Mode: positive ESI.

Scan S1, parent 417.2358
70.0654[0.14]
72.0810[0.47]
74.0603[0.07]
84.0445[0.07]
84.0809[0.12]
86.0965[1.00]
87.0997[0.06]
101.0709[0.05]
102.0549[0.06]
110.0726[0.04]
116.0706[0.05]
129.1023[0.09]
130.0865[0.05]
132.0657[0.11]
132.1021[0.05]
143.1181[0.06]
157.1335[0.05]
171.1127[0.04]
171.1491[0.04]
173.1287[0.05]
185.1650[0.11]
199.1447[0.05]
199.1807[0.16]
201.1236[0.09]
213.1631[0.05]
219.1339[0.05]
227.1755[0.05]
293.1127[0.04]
C18H33N4O7+; most likely C18H32N4O7 as [M+H]+. No structure assigned. A better scan would help confirm this. Observed at 1.2 min.
Peaks: 70.0654 C4H8N+; 72.0810 C4H10N+; 74.0603 C3H8NO+; 84.0445 C4H6NO+; 84.0809 C5H10N+; 86.0965 C5H12N+; 101.0709 C4H9N2O+; 102.0549 C4H8NO2+; 116.0706 C5H10NO2+; 129.1023 C6H13N2O+; 130.0865 C6H12NO2+; 132.0657 C5H10NO3+; 132.1021 C6H14NO2+; 143.1181 C7H15N2O+; 157.1335 C8H17N2O+; 171.1127 C8H15N2O2+; 171.1491 C9H19N2O+; 173.1287 C8H17N2O2+; 185.1650 C10H21N2O+; 199.1447 C10H19N2O2+; 199.1807 C11H23N2O+; 201.1236 C9H17N2O3+; 213.1631 C16H21+; 219.1339 C9H19N2O4+; 227.1755 C12H23N2O2+

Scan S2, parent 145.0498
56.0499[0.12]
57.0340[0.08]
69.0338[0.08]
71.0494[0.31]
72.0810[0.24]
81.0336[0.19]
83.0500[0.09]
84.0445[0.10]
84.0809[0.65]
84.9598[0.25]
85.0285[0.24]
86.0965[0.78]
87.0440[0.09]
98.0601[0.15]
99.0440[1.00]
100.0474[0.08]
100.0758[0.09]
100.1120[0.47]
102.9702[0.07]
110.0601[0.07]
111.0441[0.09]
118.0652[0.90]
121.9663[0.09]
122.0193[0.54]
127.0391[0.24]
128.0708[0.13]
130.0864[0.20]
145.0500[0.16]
Losses from the precursor: H2O to 127.0391, CH2O2 to 99.0440, C2H4O2 to 85.0285, C2H2O3 to 71.0494. By mass alone: 87.0440 C4H7O2+, 85.0285 C4H5O2+, 84.0445 C4H6NO+, 57.0340 C3H5O+. Observed at 1.2 min.

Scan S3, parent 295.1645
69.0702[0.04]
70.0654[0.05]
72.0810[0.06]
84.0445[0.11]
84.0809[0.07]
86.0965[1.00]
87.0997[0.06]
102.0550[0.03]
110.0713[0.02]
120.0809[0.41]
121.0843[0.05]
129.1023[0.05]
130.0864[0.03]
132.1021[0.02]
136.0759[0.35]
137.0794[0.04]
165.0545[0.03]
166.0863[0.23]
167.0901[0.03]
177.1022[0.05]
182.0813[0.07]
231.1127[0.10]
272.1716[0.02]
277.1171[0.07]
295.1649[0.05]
[M+H]+ of C15H22N2O4; probably H-Tyr-Leu-OH, CC(C)CC(NC(=O)C(N)Cc1ccc(O)cc1)C(=O)O or a near isomer. Class: Carboxylic acids and derivatives. Observed at 1.2 min.
Peaks: 70.0654 C4H8N+; 72.0810 C4H10N+; 84.0445 C4H6NO+; 84.0809 C5H10N+; 86.0965 C5H12N+; 120.0809 C8H10N+; 129.1023 C6H13N2O+; 136.0759 C8H10NO+; 166.0863 C9H12NO2+; 177.1022 C10H13N2O+; 182.0813 C9H12NO3+; 231.1127 C13H15N2O2+ (C2H8O2 lost); 295.1649 precursor

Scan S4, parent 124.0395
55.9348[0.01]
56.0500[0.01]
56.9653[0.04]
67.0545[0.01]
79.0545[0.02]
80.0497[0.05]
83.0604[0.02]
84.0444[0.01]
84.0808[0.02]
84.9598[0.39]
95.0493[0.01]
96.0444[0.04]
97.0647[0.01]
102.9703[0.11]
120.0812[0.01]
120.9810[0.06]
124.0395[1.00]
Tentative composition C6H6NO2+. The call may need more than this one scan. Observed at 1.2 min.

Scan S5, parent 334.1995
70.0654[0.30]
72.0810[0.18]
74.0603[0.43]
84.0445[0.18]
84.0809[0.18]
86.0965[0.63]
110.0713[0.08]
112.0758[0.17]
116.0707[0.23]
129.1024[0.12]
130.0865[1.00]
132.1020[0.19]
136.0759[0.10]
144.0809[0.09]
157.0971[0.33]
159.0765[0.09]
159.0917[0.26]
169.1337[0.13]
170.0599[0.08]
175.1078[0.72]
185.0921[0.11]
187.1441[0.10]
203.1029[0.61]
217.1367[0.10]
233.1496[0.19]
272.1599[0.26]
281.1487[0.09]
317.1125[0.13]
C14H28N3O6+; most likely C14H27N3O6 as [M+H]+. No structure assigned. A better scan would help confirm this. Observed at 1.1 min.
Peaks: 70.0654 C4H8N+; 72.0810 C4H10N+; 74.0603 C3H8NO+; 84.0445 C4H6NO+; 84.0809 C5H10N+; 86.0965 C5H12N+; 110.0713 C5H8N3+; 112.0758 C6H10NO+; 116.0707 C5H10NO2+; 129.1024 C6H13N2O+; 130.0865 C6H12NO2+; 132.1020 C6H14NO2+; 136.0759 C8H10NO+; 144.0809 C10H10N+; 157.0971 C7H13N2O2+; 159.0765 C6H11N2O3+; 159.0917 C10H11N2+; 169.1337 C9H17N2O+; 170.0599 C11H8NO+; 175.1078 C7H15N2O3+; 185.0921 C8H13N2O3+; 187.1441 C9H19N2O2+; 203.1029 C8H15N2O4+; 233.1496 C10H21N2O4+; 272.1599 C12H22N3O4+ (C2H6O2 lost); 281.1487 C14H21N2O4+ (2 H2O + NH3 lost)

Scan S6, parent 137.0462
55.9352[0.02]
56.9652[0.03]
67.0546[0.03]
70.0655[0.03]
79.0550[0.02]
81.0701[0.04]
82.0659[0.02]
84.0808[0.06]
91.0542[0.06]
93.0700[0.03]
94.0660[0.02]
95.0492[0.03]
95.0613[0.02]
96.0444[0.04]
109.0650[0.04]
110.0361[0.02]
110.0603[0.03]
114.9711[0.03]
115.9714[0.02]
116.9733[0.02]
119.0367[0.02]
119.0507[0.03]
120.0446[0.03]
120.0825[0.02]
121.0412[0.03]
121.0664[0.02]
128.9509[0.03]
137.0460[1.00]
C5H5N4O+; most likely C5H4N4O as [M+H]+. No structure assigned. Observed at 1.2 min.

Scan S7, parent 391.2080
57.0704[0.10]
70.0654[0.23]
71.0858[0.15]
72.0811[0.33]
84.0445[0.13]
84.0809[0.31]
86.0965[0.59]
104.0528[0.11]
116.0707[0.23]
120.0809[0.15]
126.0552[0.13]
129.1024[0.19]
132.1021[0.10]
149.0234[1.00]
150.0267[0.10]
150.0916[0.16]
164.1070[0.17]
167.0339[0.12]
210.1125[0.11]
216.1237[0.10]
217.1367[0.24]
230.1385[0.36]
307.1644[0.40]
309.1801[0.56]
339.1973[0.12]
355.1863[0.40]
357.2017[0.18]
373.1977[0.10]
C17H31N2O8+; most likely C17H30N2O8 as [M+H]+. No structure assigned. Class: Carboxylic acids and derivatives. A better scan would help confirm this. Observed at 1.2 min.
Peaks: 57.0704 C4H9+; 70.0654 C4H8N+; 71.0858 C5H11+; 72.0811 C4H10N+; 84.0445 C4H6NO+; 84.0809 C5H10N+; 86.0965 C5H12N+; 116.0707 C5H10NO2+; 120.0809 C8H10N+; 126.0552 C6H8NO2+; 129.1024 C6H13N2O+; 132.1021 C6H14NO2+; 149.0234 C8H5O3+; 150.0916 C9H12NO+; 164.1070 C10H14NO+; 167.0339 C8H7O4+; 210.1125 C11H16NO3+; 216.1237 C10H18NO4+; 230.1385 C11H20NO4+; 307.1644 C16H23N2O4+ (CH8O4 lost); 309.1801 C16H25N2O4+ (CH6O4 lost); 355.1863 C17H27N2O6+ (2 H2O lost); 373.1977 C17H29N2O7+ (H2O lost)

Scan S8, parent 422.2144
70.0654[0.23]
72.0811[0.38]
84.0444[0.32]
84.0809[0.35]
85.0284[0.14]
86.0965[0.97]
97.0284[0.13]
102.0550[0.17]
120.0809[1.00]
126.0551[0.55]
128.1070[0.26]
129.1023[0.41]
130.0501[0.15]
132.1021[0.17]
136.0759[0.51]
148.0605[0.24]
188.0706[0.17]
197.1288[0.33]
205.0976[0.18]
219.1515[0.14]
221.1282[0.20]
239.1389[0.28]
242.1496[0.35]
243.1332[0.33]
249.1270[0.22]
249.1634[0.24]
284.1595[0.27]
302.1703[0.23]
Tentative composition C17H32N3O9+. Another ion of the same compound would help confirm this. Observed at 1.1 min.
Peaks: 70.0654 C4H8N+; 72.0811 C4H10N+; 84.0444 C4H6NO+; 84.0809 C5H10N+; 85.0284 C4H5O2+; 86.0965 C5H12N+; 97.0284 C5H5O2+; 102.0550 C4H8NO2+; 120.0809 C8H10N+; 126.0551 C6H8NO2+; 128.1070 C7H14NO+; 129.1023 C6H13N2O+; 130.0501 C5H8NO3+; 132.1021 C6H14NO2+; 136.0759 C8H10NO+; 148.0605 C5H10NO4+; 188.0706 C11H10NO2+; 197.1288 C10H17N2O2+; 205.0976 C11H13N2O2+; 221.1282 C12H17N2O2+; 239.1389 C12H19N2O3+; 242.1496 C11H20N3O3+; 243.1332 C11H19N2O4+; 284.1595 C13H22N3O4+; 302.1703 C13H24N3O5+

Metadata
Sample origin: Mus musculus
Instrument: Q-Exactive
Preparation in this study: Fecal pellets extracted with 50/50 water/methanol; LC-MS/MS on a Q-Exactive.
Material: feces
Genotype: LDLR knockout
Time: collection 1
Latitude and longitude as deposited: 32.84 N, 117.26 W
Treatment: room air control
Medium: high-fat diet
Extract: 50/50 water/methanol
Dose: 8 weeks
Setting: On counter
Cage: 4
Dataset: Mouse Fecal Metabolites
